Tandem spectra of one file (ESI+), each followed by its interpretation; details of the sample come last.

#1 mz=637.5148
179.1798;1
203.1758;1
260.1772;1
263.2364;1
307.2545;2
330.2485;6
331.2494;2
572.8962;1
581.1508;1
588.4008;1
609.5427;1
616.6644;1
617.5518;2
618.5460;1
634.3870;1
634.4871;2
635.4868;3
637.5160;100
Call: Tentative composition C40H70NaO4+. This ion alone may not settle the call. RT 14.2 min.

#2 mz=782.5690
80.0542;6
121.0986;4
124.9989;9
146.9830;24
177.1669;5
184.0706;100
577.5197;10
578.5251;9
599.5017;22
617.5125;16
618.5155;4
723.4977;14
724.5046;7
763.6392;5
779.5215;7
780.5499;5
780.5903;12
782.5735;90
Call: Mass differences fit C3H9N to 723.4977. No confident formula. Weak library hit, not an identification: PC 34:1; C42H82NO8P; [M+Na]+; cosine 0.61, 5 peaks. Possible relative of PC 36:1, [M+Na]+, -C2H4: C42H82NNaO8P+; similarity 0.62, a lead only. RT 14.4 min.

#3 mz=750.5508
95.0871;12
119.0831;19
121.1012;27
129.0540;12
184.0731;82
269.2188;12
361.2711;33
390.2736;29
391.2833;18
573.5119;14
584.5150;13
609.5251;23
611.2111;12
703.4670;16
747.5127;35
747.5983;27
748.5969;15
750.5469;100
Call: By mass alone: 121.1012 C9H13+. No confident formula. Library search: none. RT 14.3 min.

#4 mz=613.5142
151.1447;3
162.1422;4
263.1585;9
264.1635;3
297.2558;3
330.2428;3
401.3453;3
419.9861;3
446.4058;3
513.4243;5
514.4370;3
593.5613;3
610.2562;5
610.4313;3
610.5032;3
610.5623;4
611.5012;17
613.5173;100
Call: Tentative composition C40H69O4+. A better scan would help confirm this. RT 14.6 min.

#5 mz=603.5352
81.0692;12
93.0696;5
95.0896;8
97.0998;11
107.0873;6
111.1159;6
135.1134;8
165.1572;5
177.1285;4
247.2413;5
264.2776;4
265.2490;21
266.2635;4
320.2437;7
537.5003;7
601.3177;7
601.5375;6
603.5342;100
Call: Tentative composition C39H71O4+. RT 14.5 min.

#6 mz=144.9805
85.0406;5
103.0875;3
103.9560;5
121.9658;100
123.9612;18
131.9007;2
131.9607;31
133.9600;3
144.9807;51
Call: Likely inorganic or metal-containing ion. Estimated probability 0.80. RT 14.6 min.

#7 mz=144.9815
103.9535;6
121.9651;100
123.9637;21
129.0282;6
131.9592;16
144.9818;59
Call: Likely inorganic or metal-containing ion. Estimated probability 0.80. RT 14.3 min.

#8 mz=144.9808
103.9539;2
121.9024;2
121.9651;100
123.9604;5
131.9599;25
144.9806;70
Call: Likely inorganic or metal-containing ion. Estimated probability 0.80. RT 14.6 min.

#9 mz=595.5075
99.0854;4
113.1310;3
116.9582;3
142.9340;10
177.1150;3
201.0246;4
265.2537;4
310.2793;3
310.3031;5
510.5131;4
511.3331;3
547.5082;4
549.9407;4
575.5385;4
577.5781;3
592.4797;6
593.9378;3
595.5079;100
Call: Tentative composition C40H67O3+. This ion alone may not settle the call. RT 14.3 min.

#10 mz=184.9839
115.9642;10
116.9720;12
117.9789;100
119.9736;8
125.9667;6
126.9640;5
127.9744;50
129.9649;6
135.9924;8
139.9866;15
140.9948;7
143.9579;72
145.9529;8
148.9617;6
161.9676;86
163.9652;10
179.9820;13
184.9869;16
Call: Likely inorganic or metal-containing ion. Estimated probability 0.80. RT 14.7 min.

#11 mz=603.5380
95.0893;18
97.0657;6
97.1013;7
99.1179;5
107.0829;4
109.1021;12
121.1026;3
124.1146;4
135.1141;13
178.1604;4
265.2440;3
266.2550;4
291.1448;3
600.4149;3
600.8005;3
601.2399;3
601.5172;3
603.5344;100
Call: Tentative composition C39H71O4+. A better scan would help confirm this. RT 14.5 min.

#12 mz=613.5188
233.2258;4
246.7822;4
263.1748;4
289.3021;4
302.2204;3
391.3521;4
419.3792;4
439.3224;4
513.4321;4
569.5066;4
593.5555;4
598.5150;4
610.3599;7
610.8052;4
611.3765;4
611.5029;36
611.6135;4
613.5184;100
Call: Tentative composition C40H69O4+. A better scan would help confirm this. RT 14.5 min.

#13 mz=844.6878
264.2660;15 [C18H34N+]
265.2511;7 [C18H33O+]
282.2779;45 [C18H36NO+]
300.2888;11 [C18H38NO2+]
502.3474;7
647.6146;9 [C46H79O+]
664.6225;78 [C42H82NO4+]
665.6268;23
682.6364;98 [C42H84NO5+]
683.6360;40 [C46H83O3+]
684.6385;16
840.5748;7
840.6556;100
841.6651;78
842.2501;12
842.6638;21
842.9277;7
844.6922;16 [C48H94NO10+ (precursor)]
Call: Composition C48H94NO10+; not identified further. Estimated probability 0.90. RT 14.3 min.

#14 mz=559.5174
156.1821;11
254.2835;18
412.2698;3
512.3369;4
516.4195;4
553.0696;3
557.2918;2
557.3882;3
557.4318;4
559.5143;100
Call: Composition C34H68N2NaO2+; not identified further. This ion alone may not settle the call. RT 14.4 min.

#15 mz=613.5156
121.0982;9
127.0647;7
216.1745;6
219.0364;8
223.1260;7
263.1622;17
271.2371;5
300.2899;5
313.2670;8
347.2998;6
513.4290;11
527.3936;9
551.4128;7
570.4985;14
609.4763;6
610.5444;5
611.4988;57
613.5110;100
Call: Tentative composition C40H69O4+. A better scan would help confirm this. RT 14.4 min.

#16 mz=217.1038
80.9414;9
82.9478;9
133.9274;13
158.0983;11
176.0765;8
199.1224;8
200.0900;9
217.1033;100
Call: Likely inorganic or metal-containing ion. A better scan would help confirm this. Estimated probability 0.78. RT 14.2 min.

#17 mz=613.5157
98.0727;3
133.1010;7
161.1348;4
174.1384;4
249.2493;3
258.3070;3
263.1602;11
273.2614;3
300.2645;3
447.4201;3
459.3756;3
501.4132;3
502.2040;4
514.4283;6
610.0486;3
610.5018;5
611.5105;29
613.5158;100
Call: Tentative composition C40H69O4+. A better scan would help confirm this. RT 14.5 min.

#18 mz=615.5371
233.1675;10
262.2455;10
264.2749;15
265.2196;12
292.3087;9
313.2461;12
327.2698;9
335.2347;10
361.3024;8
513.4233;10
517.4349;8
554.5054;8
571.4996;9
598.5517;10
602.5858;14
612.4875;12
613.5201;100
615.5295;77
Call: Tentative composition C40H71O4+. A better scan would help confirm this. RT 14.3 min.

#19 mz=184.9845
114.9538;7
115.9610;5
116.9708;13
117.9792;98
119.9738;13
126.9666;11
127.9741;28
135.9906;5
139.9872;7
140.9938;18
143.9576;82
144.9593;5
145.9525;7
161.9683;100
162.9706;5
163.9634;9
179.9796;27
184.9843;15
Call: Likely inorganic or metal-containing ion. Estimated probability 0.80. RT 14.7 min.

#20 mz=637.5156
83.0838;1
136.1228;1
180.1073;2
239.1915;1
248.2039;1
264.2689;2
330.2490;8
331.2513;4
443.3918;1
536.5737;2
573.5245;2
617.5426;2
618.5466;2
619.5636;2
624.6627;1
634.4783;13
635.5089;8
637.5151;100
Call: Tentative composition C40H70NaO4+. This ion alone may not settle the call. RT 14.2 min.

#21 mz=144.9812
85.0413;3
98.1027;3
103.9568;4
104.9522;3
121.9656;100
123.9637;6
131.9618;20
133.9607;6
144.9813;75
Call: Likely inorganic or metal-containing ion. Estimated probability 0.80. RT 14.7 min.

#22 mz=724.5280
114.0705;22
127.0806;22
163.9946;19
183.8216;26
184.0738;31
361.2718;100 [C23H37O3+]
364.2560;45
542.4760;28
563.5267;22
583.4993;37
584.5079;29
653.5079;20
666.4934;21
667.4875;23
681.4803;22 [C39H70O7P+ loss of C2H5N]
722.4783;27
722.5080;30
724.5240;91 [C41H75NO7P+ (precursor)]
Call: Tentative composition C41H75NO7P+. Class: Glycerophospholipids. Estimated probability 0.66. RT 14.2 min.

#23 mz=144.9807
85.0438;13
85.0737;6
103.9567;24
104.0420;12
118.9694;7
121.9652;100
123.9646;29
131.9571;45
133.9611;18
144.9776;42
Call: Likely inorganic or metal-containing ion. Estimated probability 0.80. RT 14.2 min.

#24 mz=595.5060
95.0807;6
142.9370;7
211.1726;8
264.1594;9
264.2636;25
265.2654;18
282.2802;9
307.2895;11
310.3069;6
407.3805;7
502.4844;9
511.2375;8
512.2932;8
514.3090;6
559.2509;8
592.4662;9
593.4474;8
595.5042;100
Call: Tentative composition C40H67O3+. This ion alone may not settle the call. RT 14.2 min.

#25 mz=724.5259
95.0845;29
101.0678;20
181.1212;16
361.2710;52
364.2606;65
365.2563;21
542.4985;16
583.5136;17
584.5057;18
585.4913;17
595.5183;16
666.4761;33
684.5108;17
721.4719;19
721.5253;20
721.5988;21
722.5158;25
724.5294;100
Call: Probably PE O-36:5, C41H74NO7P, as [M+H]+. RT 14.2 min.

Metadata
Source: Mus musculus
MS platform: maXis
Preparation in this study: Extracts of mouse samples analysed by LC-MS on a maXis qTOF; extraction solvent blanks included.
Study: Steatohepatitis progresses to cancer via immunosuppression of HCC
Keywords: HCC, NAFLD, NASH
MassIVE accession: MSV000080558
